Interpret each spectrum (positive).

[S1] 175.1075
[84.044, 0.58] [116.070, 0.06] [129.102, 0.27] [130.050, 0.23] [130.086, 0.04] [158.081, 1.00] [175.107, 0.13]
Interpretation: [M+H]+ of C7H14N2O3, probably Theanine, CCNC(=O)CCC(N)C(=O)O. Class: Carboxylic acids and derivatives. Retention time: 0.3 min.
Candidates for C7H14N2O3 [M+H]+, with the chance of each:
- Theanine, CCNC(=O)CCC(N)C(=O)O, p=0.88
- other, p=0.12
Annotated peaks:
- m/z 84.044 C4H6NO+ (loss of C3H9NO2)
- m/z 116.070 C5H10NO2+ (loss of C2H5NO)
- m/z 129.102 C6H13N2O+ (loss of CH2O2)
- m/z 130.050 C5H8NO3+ (loss of C2H7N)
- m/z 130.086 C6H12NO2+ (loss of CH3NO)
- m/z 158.081 C7H12NO3+ (loss of NH3)
- m/z 175.107 C7H15N2O3+ (precursor)

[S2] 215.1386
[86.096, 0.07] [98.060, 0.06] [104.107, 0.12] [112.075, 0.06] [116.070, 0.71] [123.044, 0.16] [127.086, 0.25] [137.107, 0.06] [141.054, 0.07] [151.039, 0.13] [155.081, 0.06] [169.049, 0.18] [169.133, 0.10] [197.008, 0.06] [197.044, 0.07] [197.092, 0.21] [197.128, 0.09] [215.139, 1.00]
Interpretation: C10H19N2O3+; most likely C10H18N2O3 as [M+H]+. No structure assigned. Class: Carboxylic acids and derivatives. Retention time: 0.5 min.
Annotated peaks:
- m/z 86.096 C5H12N+ (loss of C5H7NO3)
- m/z 98.060 C5H8NO+ (loss of C5H11NO2)
- m/z 104.107 C5H14NO+ (loss of C5H5NO2)
- m/z 112.075 C6H10NO+ (loss of C4H9NO2)
- m/z 116.070 C5H10NO2+ (loss of C5H9NO)
- m/z 123.044 C7H7O2+ (loss of C3H12N2O)
- m/z 127.086 C6H11N2O+ (loss of C4H8O2)
- m/z 137.107 C8H13N2+ (loss of C2H6O3)
- m/z 141.054 C7H9O3+ (loss of C3H10N2)
- m/z 155.081 C7H11N2O2+ (loss of C3H8O)
- m/z 169.133 C9H17N2O+ (loss of CH2O2)
- m/z 197.128 C10H17N2O2+ (loss of H2O)
- m/z 215.139 C10H19N2O3+ (precursor)

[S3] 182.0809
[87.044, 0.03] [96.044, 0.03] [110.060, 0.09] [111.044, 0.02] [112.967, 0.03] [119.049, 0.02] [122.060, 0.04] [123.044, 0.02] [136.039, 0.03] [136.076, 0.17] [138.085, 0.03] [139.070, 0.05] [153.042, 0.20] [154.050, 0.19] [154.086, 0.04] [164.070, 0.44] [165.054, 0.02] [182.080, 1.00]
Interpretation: Tentatively 3-(ethylamino)-4-hydroxybenzoic acid, CCNc1cc(C(=O)O)ccc1O (C9H11NO3, [M+H]+). Retention time: 0.5 min.
Candidates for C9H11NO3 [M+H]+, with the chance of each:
- 3-(ethylamino)-4-hydroxybenzoic acid, CCNc1cc(C(=O)O)ccc1O, p=0.55
- other, p=0.45
Annotated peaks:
- m/z 87.044 C4H7O2+ (loss of C5H5NO)
- m/z 96.044 C5H6NO+ (loss of C4H6O2)
- m/z 110.060 C6H8NO+ (loss of C3H4O2)
- m/z 119.049 C8H7O+ (loss of CH5NO2)
- m/z 122.060 C7H8NO+ (loss of C2H4O2)
- m/z 123.044 C7H7O2+ (loss of C2H5NO)
- m/z 136.039 C7H6NO2+ (loss of C2H6O)
- m/z 136.076 C8H10NO+ (loss of CH2O2)
- m/z 153.042 C7H7NO3+•
- m/z 154.050 C7H8NO3+ (loss of C2H4)
- m/z 154.086 C8H12NO2+ (loss of CO)
- m/z 164.070 C9H10NO2+ (loss of H2O)
- m/z 165.054 C9H9O3+ (loss of NH3)
- m/z 182.080 C9H12NO3+ (precursor)

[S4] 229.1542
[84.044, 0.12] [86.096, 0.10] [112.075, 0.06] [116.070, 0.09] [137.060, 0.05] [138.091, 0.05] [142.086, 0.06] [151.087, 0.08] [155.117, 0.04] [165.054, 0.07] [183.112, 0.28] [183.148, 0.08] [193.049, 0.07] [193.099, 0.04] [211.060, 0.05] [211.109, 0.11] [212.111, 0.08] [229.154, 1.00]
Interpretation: C11H21N2O3+; most likely C11H20N2O3 as [M+H]+. No structure assigned. Class: Carboxylic acids and derivatives. This scan alone may not settle the call. Retention time: 0.6 min.
Annotated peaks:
- m/z 84.044 C4H6NO+ (loss of C7H15NO2)
- m/z 86.096 C5H12N+ (loss of C6H9NO3)
- m/z 112.075 C6H10NO+ (loss of C5H11NO2)
- m/z 116.070 C5H10NO2+ (loss of C6H11NO)
- m/z 137.060 C8H9O2+ (loss of C3H12N2O)
- m/z 138.091 C8H12NO+ (loss of C3H9NO2)
- m/z 142.086 C7H12NO2+ (loss of C4H9NO)
- m/z 151.087 C8H11N2O+ (loss of C3H10O2)
- m/z 155.117 C8H15N2O+ (loss of C3H6O2)
- m/z 183.112 C9H15N2O2+ (loss of C2H6O)
- m/z 183.148 C10H19N2O+ (loss of CH2O2)
- m/z 229.154 C11H21N2O3+ (precursor)

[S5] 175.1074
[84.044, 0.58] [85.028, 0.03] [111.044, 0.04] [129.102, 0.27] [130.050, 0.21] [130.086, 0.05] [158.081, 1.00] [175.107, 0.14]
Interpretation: [M+H]+ of C7H14N2O3, probably Theanine, CCNC(=O)CCC(N)C(=O)O. Class: Carboxylic acids and derivatives. Retention time: 0.6 min.
Candidates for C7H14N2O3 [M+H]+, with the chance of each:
- Theanine, CCNC(=O)CCC(N)C(=O)O, p=0.88
- other, p=0.12
Annotated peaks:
- m/z 84.044 C4H6NO+ (loss of C3H9NO2)
- m/z 129.102 C6H13N2O+ (loss of CH2O2)
- m/z 130.050 C5H8NO3+ (loss of C2H7N)
- m/z 130.086 C6H12NO2+ (loss of CH3NO)
- m/z 158.081 C7H12NO3+ (loss of NH3)
- m/z 175.107 C7H15N2O3+ (precursor)

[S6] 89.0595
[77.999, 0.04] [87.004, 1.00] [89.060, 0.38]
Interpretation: Best ion formula, uncertain: C4H9O2+. This scan alone may not settle the call. Retention time: 0.7 min.

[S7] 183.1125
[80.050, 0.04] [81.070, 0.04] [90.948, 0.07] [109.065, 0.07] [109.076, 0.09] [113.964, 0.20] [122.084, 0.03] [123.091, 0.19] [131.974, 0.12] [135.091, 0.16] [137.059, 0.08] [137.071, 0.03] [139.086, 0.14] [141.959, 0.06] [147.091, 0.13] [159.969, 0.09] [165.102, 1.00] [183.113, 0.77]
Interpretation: The ion is C9H15N2O2+. This scan alone may not settle the call. Retention time: 0.7 min.
Annotated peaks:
- m/z 80.050 C5H6N+ (loss of C4H9NO2)
- m/z 81.070 C6H9+ (loss of C3H6N2O2)
- m/z 109.065 C7H9O+ (loss of C2H6N2O)
- m/z 109.076 C6H9N2+ (loss of C3H6O2)
- m/z 123.091 C7H11N2+ (loss of C2H4O2)
- m/z 135.091 C8H11N2+ (loss of CH4O2)
- m/z 137.059 C8H9O2+ (loss of CH6N2)
- m/z 139.086 C7H11N2O+ (loss of C2H4O)
- m/z 147.091 C9H11N2+ (loss of 2 H2O)
- m/z 165.102 C9H13N2O+ (loss of H2O)
- m/z 183.113 C9H15N2O2+ (precursor)

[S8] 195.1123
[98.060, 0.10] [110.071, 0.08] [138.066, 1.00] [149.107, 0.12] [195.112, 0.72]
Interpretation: Best ion formula, uncertain: C10H15N2O2+. This scan alone may not settle the call. Retention time: 0.8 min.

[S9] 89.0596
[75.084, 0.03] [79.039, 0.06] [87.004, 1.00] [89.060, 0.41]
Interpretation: Best ion formula, uncertain: C4H9O2+. Possibly formed in the source. Retention time: 0.8 min.

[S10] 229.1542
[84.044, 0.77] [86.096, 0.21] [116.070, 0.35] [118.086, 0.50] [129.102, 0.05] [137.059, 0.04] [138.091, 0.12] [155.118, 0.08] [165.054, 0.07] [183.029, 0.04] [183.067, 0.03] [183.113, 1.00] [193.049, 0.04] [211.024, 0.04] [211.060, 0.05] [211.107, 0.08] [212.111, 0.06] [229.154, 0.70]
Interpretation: Best ion formula, uncertain: C11H21N2O3+. Class: Carboxylic acids and derivatives. Retention time: 0.8 min.
Annotated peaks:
- m/z 84.044 C4H6NO+ (loss of C7H15NO2)
- m/z 86.096 C5H12N+ (loss of C6H9NO3)
- m/z 116.070 C5H10NO2+ (loss of C6H11NO)
- m/z 118.086 C5H12NO2+ (loss of C6H9NO)
- m/z 129.102 C6H13N2O+ (loss of C5H8O2)
- m/z 137.059 C8H9O2+ (loss of C3H12N2O)
- m/z 138.091 C8H12NO+ (loss of C3H9NO2)
- m/z 155.118 C8H15N2O+ (loss of C3H6O2)
- m/z 183.113 C9H15N2O2+ (loss of C2H6O)
- m/z 229.154 C11H21N2O3+ (precursor)

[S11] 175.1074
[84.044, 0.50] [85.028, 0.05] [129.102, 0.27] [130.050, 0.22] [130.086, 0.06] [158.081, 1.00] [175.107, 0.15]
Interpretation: [M+H]+ of C7H14N2O3, probably Theanine, CCNC(=O)CCC(N)C(=O)O. Retention time: 0.8 min.
Candidates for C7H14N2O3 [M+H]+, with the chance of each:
- Theanine, CCNC(=O)CCC(N)C(=O)O, p=0.88
- other, p=0.12
Annotated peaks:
- m/z 84.044 C4H6NO+ (loss of C3H9NO2)
- m/z 85.028 C4H5O2+ (loss of C3H10N2O)
- m/z 129.102 C6H13N2O+ (loss of CH2O2)
- m/z 130.050 C5H8NO3+ (loss of C2H7N)
- m/z 130.086 C6H12NO2+ (loss of CH3NO)
- m/z 158.081 C7H12NO3+ (loss of NH3)
- m/z 175.107 C7H15N2O3+ (precursor)

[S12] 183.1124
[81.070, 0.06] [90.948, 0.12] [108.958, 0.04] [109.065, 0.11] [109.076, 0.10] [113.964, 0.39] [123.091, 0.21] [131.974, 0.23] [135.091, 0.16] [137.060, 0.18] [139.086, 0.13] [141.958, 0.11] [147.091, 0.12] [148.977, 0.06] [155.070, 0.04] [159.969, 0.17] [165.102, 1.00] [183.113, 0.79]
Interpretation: C9H15N2O2+; most likely C9H14N2O2 as [M+H]+. No structure assigned. This scan alone may not settle the call. Retention time: 0.9 min.
Annotated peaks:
- m/z 81.070 C6H9+ (loss of C3H6N2O2)
- m/z 109.065 C7H9O+ (loss of C2H6N2O)
- m/z 109.076 C6H9N2+ (loss of C3H6O2)
- m/z 123.091 C7H11N2+ (loss of C2H4O2)
- m/z 135.091 C8H11N2+ (loss of CH4O2)
- m/z 137.060 C8H9O2+ (loss of CH6N2)
- m/z 139.086 C7H11N2O+ (loss of C2H4O)
- m/z 147.091 C9H11N2+ (loss of 2 H2O)
- m/z 165.102 C9H13N2O+ (loss of H2O)
- m/z 183.113 C9H15N2O2+ (precursor)

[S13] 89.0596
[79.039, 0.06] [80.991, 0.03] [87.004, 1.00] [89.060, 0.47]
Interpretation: Best ion formula, uncertain: C4H9O2+. Retention time: 0.9 min.

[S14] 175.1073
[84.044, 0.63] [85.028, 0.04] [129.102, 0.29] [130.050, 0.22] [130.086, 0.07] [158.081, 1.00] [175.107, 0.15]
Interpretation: [M+H]+ of C7H14N2O3, probably Theanine, CCNC(=O)CCC(N)C(=O)O. Class: Carboxylic acids and derivatives. Retention time: 0.9 min.
Candidates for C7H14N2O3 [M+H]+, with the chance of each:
- Theanine, CCNC(=O)CCC(N)C(=O)O, p=0.88
- other, p=0.12
Annotated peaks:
- m/z 84.044 C4H6NO+ (loss of C3H9NO2)
- m/z 85.028 C4H5O2+ (loss of C3H10N2O)
- m/z 129.102 C6H13N2O+ (loss of CH2O2)
- m/z 130.050 C5H8NO3+ (loss of C2H7N)
- m/z 130.086 C6H12NO2+ (loss of CH3NO)
- m/z 158.081 C7H12NO3+ (loss of NH3)
- m/z 175.107 C7H15N2O3+ (precursor)

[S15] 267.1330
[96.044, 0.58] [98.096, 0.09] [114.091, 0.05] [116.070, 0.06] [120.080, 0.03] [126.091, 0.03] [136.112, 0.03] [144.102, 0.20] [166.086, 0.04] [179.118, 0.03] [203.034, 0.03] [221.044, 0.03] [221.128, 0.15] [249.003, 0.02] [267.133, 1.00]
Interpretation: Tentatively 3-methyl-2-(2-pyridin-3-yloxypropanoylamino)butanoic acid, CC(Oc1cccnc1)C(=O)NC(C(=O)O)C(C)C (C13H18N2O4, [M+H]+). Class: Carboxylic acids and derivatives. Retention time: 0.9 min.
Candidates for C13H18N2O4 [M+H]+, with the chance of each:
- 3-methyl-2-(2-pyridin-3-yloxypropanoylamino)butanoic acid, CC(Oc1cccnc1)C(=O)NC(C(=O)O)C(C)C, p=0.51
- other, p=0.49
Annotated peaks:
- m/z 96.044 C5H6NO+ (loss of C8H13NO3)
- m/z 98.096 C6H12N+ (loss of C7H7NO4)
- m/z 114.091 C6H12NO+ (loss of C7H7NO3)
- m/z 116.070 C5H10NO2+ (loss of C8H9NO2)
- m/z 120.080 C8H10N+ (loss of C5H9NO4)
- m/z 126.091 C7H12NO+ (loss of C6H7NO3)
- m/z 136.112 C9H14N+ (loss of C4H5NO4)
- m/z 144.102 C7H14NO2+ (loss of C6H5NO2)
- m/z 166.086 C9H12NO2+ (loss of C4H7NO2)
- m/z 179.118 C10H15N2O+ (loss of C3H4O3)
- m/z 221.128 C12H17N2O2+ (loss of CH2O2)
- m/z 267.133 C13H19N2O4+ (precursor)

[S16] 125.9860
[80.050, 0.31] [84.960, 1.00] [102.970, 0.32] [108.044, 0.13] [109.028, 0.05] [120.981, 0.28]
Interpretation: Likely calcium adduct ion: CaC3H4NO2+. Retention time: 1.0 min.

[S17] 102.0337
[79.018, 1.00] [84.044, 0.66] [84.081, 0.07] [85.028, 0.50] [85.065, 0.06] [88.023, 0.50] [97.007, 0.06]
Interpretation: Formula: undetermined. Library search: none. Retention time: 1.0 min.

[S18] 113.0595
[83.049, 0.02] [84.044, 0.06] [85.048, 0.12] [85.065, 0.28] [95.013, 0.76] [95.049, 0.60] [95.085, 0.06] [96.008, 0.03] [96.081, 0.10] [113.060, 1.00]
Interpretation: The ion is C6H9O2+. This scan alone may not settle the call. Retention time: 1.0 min.

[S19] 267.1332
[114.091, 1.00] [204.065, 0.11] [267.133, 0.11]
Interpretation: C13H19N2O4+; most likely C13H18N2O4 as [M+H]+. No structure assigned. Retention time: 1.0 min.
Annotated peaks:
- m/z 114.091 C6H12NO+ (loss of C7H7NO3)
- m/z 204.065 C11H10NO3+ (loss of C2H9NO)
- m/z 267.133 C13H19N2O4+ (precursor)

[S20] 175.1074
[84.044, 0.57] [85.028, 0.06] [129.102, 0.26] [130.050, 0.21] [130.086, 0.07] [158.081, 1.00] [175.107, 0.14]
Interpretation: [M+H]+ of C7H14N2O3, probably Theanine, CCNC(=O)CCC(N)C(=O)O. Class: Carboxylic acids and derivatives. Retention time: 1.0 min.
Candidates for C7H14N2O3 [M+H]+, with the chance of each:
- Theanine, CCNC(=O)CCC(N)C(=O)O, p=0.88
- other, p=0.12
Annotated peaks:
- m/z 84.044 C4H6NO+ (loss of C3H9NO2)
- m/z 85.028 C4H5O2+ (loss of C3H10N2O)
- m/z 129.102 C6H13N2O+ (loss of CH2O2)
- m/z 130.050 C5H8NO3+ (loss of C2H7N)
- m/z 130.086 C6H12NO2+ (loss of CH3NO)
- m/z 158.081 C7H12NO3+ (loss of NH3)
- m/z 175.107 C7H15N2O3+ (precursor)

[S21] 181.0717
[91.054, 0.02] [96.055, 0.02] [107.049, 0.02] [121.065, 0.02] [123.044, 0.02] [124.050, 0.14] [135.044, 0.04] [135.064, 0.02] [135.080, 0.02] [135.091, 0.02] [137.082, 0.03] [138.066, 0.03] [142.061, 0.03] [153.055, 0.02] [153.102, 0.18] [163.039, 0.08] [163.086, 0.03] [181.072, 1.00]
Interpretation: C7H9N4O2+; most likely C7H8N4O2 as [M+H]+. No structure assigned. Retention time: 1.1 min.

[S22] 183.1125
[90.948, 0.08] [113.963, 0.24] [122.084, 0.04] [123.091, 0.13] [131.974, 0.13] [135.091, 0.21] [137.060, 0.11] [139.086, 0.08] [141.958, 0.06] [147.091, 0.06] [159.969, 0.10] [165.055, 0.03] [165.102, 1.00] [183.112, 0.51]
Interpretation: C9H15N2O2+; most likely C9H14N2O2 as [M+H]+. No structure assigned. This scan alone may not settle the call. Retention time: 1.1 min.
Annotated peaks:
- m/z 123.091 C7H11N2+ (loss of C2H4O2)
- m/z 135.091 C8H11N2+ (loss of CH4O2)
- m/z 137.060 C8H9O2+ (loss of CH6N2)
- m/z 139.086 C7H11N2O+ (loss of C2H4O)
- m/z 147.091 C9H11N2+ (loss of 2 H2O)
- m/z 165.102 C9H13N2O+ (loss of H2O)
- m/z 183.112 C9H15N2O2+ (precursor)

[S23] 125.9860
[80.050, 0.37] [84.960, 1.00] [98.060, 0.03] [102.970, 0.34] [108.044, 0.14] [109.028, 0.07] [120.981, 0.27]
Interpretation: Likely calcium adduct ion: CaC3H4NO2+. Retention time: 1.1 min.

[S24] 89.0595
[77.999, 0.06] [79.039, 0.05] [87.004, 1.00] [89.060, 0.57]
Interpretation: Best ion formula, uncertain: C4H9O2+. This scan alone may not settle the call. Retention time: 1.1 min.

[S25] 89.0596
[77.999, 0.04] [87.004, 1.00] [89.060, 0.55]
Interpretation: Best ion formula, uncertain: C4H9O2+. This scan alone may not settle the call. Retention time: 1.2 min.

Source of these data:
Mass spectrometer: Q Exactive
Preparation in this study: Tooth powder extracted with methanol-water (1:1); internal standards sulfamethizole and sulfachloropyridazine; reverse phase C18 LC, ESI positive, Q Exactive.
Run details: extract: methanol-water (1:1); run type: standard; method: C18 reverse phase, ESI positive, Q Exactive; material: tea stain extract
Dataset: phase2 1000 teeth
